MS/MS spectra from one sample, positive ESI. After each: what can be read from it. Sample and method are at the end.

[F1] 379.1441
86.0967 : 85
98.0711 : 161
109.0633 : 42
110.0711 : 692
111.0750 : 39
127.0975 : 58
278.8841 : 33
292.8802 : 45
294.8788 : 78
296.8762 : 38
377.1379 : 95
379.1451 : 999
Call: Low-mass fragments fit 127.0975 C5H11N4+, 110.0711 C5H8N3+, 98.0711 C4H8N3+, 86.0967 C5H12N+. Often a marker: 110.0711 (histidine immonium); isomers are possible. Formula candidates: C17H23N4O4S+ 0.15. Eluted at 8.1 min.

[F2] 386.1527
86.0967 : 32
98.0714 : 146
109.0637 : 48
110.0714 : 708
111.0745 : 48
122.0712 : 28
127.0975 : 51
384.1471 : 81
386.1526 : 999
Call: Low-mass fragments fit 127.0975 C5H11N4+. Formula candidates: C20H24N3O3S+ 0.17. Eluted at 8.1 min.

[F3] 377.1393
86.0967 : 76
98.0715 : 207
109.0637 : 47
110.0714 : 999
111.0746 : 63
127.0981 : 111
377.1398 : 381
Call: Low-mass fragments fit 86.0967 C5H12N+. Formula candidates: C24H17N4O+ 0.14. Eluted at 8.2 min.

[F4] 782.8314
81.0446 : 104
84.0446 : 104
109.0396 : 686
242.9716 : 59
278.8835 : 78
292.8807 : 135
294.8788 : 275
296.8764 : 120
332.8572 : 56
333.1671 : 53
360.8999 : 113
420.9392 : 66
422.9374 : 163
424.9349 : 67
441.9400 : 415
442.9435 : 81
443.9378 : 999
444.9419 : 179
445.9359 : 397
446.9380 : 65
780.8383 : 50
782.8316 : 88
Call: Low-mass fragments fit 109.0396 C5H5N2O+, 84.0446 C4H6NO+, 81.0446 C4H5N2+. Eluted at 8.2 min.

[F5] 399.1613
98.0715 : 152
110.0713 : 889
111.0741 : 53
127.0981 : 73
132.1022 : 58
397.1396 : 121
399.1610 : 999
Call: Low-mass fragments fit 132.1022 C6H14NO2+, 110.0713 C5H8N3+. Often a marker: 110.0713 (histidine immonium); isomers are possible. Eluted at 8.3 min.

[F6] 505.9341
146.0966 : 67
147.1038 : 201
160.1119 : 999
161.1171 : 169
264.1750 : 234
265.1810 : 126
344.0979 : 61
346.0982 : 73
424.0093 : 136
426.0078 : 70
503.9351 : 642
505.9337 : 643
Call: Low-mass fragments fit 160.1119 C11H14N+, 146.0966 C10H12N+. Eluted at 8.3 min.

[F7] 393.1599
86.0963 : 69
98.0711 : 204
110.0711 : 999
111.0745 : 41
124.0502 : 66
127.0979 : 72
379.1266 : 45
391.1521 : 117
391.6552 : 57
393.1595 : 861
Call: Low-mass fragments fit 127.0979 C5H11N4+, 124.0502 C5H6N3O+, 110.0711 C5H8N3+, 98.0711 C4H8N3+, 86.0963 C5H12N+. Often a marker: 110.0711 (histidine immonium); isomers are possible. Formula candidates: C18H25N4O4S+ 0.18. Eluted at 8.5 min.

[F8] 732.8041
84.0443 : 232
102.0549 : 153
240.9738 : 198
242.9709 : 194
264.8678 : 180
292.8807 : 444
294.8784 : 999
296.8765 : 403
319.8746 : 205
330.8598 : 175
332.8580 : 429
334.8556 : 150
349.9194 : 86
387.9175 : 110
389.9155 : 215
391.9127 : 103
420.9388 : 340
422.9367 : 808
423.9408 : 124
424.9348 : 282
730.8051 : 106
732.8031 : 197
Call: Low-mass fragments fit 102.0549 C4H8NO2+, 84.0443 C4H6NO+. Often a marker: 84.0443 (glutamate or glutamine fragment); isomers are possible. Eluted at 8.5 min.

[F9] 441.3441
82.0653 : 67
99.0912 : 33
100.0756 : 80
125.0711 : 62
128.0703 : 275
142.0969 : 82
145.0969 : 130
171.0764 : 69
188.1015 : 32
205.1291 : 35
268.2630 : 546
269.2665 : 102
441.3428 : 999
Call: Formula candidates: C23H45N4O4+ 0.74. If right, neutral C23H44N4O4, [M+H]+. Under C23H45N4O4+: peaks explained: 268.2630 C17H34NO+, 205.1291 C7H17N4O3+, 171.0764 C7H11N2O3+, 145.0969 C6H13N2O2+, 142.0969 C6H12N3O+, 128.0703 C6H10NO2+, 125.0711 C6H9N2O+, 100.0756 C5H10NO+, 99.0912 C5H11N2+, 82.0653 C5H8N+. Eluted at 8.5 min.

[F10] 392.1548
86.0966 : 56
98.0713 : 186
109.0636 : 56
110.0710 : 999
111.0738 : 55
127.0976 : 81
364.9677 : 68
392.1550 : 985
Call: Low-mass fragments fit 127.0976 C5H11N4+, 110.0710 C5H8N3+, 98.0713 C4H8N3+, 86.0966 C5H12N+. Often a marker: 110.0710 (histidine immonium); isomers are possible. Formula candidates: C21H22N5OS+ 0.13. Eluted at 8.6 min.

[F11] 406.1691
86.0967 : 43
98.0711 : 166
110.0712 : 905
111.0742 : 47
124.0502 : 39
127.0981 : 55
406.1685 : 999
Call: Low-mass fragments fit 110.0712 C5H8N3+, 98.0711 C4H8N3+. Often a marker: 110.0712 (histidine immonium); isomers are possible. Formula candidates: C24H25ClN3O+ 0.09. Eluted at 8.6 min.

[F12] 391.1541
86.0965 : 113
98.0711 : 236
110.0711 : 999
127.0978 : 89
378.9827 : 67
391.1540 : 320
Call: Low-mass fragments fit 127.0978 C5H11N4+, 110.0711 C5H8N3+, 98.0711 C4H8N3+, 86.0965 C5H12N+. Often a marker: 110.0711 (histidine immonium); isomers are possible. Eluted at 8.6 min.

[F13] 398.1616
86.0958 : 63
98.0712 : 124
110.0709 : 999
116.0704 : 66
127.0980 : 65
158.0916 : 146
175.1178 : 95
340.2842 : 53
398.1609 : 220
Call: Low-mass fragments fit 158.0916 C6H12N3O2+, 116.0704 C5H10NO2+, 110.0709 C5H8N3+, 98.0712 C4H8N3+, 86.0958 C5H12N+. Often a marker: 110.0709 (histidine immonium); isomers are possible. Formula candidates: C23H20N5O2+ 0.36. Eluted at 8.7 min.

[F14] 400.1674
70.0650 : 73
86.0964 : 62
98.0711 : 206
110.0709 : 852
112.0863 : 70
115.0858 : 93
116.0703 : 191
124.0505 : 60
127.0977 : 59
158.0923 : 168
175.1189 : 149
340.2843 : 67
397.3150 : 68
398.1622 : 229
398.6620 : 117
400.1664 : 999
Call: Low-mass fragments fit 158.0923 C6H12N3O2+, 127.0977 C5H11N4+, 124.0505 C5H6N3O+, 116.0703 C5H10NO2+, 115.0858 C5H11N2O+, 112.0863 C5H10N3+, 110.0709 C5H8N3+, 98.0711 C4H8N3+, 86.0964 C5H12N+, 70.0650 C4H8N+. Often a marker: 110.0709 (histidine immonium); isomers are possible. Eluted at 8.7 min.

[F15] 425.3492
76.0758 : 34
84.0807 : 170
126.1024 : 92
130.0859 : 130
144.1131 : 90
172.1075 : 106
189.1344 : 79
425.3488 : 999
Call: Likely formula C23H44N4O3 ([M+H]+, ion C23H45N4O3+). Likely class: Carboxylic acids and derivatives. Eluted at 8.7 min.
Assigned peaks: 76.0758: C3H10NO+; 84.0807: C5H10N+; 126.1024: C6H12N3+; 130.0859: C6H12NO2+; 144.1131: C6H14N3O+; 172.1075: C7H14N3O2+; 189.1344: C7H17N4O2+; 425.3488: C23H45N4O3+ (precursor)

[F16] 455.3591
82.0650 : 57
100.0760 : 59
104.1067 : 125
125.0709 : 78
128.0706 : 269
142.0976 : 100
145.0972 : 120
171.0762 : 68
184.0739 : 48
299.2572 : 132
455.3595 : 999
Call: Formula candidates: C24H47N4O4+ 0.68. If right, neutral C24H46N4O4, [M+H]+. Under C24H47N4O4+: fragments: 299.2572 C18H35O3+, 171.0762 C7H11N2O3+, 145.0972 C6H13N2O2+, 142.0976 C6H12N3O+, 128.0706 C6H10NO2+, 125.0709 C6H9N2O+, 104.1067 C5H14NO+, 100.0760 C5H10NO+, 82.0650 C5H8N+. Eluted at 8.8 min.

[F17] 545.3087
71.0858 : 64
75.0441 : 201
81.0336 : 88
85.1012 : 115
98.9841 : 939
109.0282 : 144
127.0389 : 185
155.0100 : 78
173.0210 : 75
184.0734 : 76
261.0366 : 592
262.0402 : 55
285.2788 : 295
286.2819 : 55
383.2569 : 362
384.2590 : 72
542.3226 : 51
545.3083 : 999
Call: Tentatively the lipid LPI O-15:0 (C24H49O11P, [M+H]+). Eluted at 8.9 min.
Assigned peaks: 71.0858: C5H11+; 75.0441: C3H7O2+; 81.0336: C5H5O+; 85.1012: C6H13+; 98.9841: H4O4P+; 109.0282: C6H5O2+; 127.0389: C6H7O3+; 155.0100: C3H8O5P+; 173.0210: C3H10O6P+; 261.0366: C6H14O9P+; 285.2788: C18H37O2+; 545.3083: C24H50O11P+ (precursor)

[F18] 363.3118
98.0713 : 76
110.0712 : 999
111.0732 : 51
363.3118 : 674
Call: Best ion formula, uncertain: C21H39N4O+. Eluted at 8.9 min.
Structure candidates for C21H38N4O [M+H]+, most likely first: CCCCCCC=CCCCCCCCC(=O)NCCc1cnc(N)[nH]1 (in silico): 12%; something else: 88%
Assigned peaks: 98.0713: C4H8N3+; 110.0712: C5H8N3+; 363.3118: C21H39N4O+ (precursor)

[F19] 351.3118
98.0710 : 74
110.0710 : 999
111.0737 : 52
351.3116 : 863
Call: Best ion formula, uncertain: C20H39N4O+. Eluted at 9.0 min.
Assigned peaks: 98.0710: C4H8N3+; 110.0710: C5H8N3+

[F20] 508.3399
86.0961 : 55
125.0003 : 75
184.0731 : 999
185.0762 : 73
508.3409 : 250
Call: Likely the lipid LPC 17:1 (C25H50NO7P, [M+H]+). Eluted at 9.1 min.
Assigned peaks: 86.0961: C5H12N+; 125.0003: C2H6O4P+; 184.0731: C5H15NO4P+; 508.3409: C25H51NO7P+ (precursor)

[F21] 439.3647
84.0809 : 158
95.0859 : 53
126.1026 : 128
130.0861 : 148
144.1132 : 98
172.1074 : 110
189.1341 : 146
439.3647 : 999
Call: Likely formula C24H46N4O3 ([M+H]+, ion C24H47N4O3+). Likely class: Carboxylic acids and derivatives. Eluted at 9.2 min.
Assigned peaks: 84.0809: C5H10N+; 95.0859: C7H11+; 126.1026: C6H12N3+; 130.0861: C6H12NO2+; 144.1132: C6H14N3O+; 172.1074: C7H14N3O2+; 189.1341: C7H17N4O2+; 439.3647: C24H47N4O3+ (precursor)

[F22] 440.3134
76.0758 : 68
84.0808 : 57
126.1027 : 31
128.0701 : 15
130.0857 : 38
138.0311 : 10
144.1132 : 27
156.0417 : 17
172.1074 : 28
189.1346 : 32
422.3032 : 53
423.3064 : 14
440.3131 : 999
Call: Low-mass fragments fit 172.1074 C7H14N3O2+, 128.0701 C6H10NO2+, 84.0808 C5H10N+, 76.0758 C3H10NO+. Often a marker: 84.0808 (lysine or pipecolate immonium); isomers are possible. Eluted at 9.2 min.

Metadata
Organism or sample type: Iotrochota (sponge)
Preparation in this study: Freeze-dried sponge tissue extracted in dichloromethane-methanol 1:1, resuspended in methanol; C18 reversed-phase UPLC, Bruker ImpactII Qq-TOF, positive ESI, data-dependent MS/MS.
Study design: Marine sponges of many genera from several tropical locations were profiled by LC-MS/MS to study bromotyrosine alkaloids and their link to the microbiome. The design is observational, comparing sponge genera, with technical replicate injections per specimen.
Sample metadata: setting: Solomon Islands; material: frozen sponge tissue; method: C18 reversed phase, positive ESI, Bruker ImpactII Qq-TOF; extract: dichloromethane-methanol (1:1)
Title: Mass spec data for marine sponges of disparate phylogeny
